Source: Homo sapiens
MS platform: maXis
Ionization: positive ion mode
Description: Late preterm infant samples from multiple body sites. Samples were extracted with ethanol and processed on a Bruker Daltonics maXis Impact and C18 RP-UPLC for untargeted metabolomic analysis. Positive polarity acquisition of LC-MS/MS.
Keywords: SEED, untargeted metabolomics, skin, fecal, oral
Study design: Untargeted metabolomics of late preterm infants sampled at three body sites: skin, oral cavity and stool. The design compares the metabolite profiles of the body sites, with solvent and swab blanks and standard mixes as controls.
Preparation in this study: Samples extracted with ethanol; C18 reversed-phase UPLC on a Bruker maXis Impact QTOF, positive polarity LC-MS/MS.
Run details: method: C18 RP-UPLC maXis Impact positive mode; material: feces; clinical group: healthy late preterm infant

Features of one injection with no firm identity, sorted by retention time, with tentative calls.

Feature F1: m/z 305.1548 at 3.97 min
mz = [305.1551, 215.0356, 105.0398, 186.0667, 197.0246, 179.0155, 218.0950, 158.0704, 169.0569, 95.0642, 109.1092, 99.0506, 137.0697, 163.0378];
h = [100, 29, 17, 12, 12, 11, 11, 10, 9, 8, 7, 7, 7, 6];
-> Best ion formula, uncertain: C19H22NaO2+. Another ion of the same compound would help confirm this.

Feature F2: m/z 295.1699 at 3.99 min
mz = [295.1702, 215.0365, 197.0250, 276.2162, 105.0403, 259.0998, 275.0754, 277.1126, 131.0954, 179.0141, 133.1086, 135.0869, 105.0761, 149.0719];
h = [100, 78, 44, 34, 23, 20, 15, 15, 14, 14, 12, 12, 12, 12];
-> Unknown.

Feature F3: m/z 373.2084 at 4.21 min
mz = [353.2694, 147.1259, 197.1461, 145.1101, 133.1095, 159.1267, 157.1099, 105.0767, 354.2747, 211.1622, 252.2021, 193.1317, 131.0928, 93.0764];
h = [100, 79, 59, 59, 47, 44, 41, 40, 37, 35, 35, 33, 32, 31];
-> Small ions: 147.1259 C5H15N4O+.
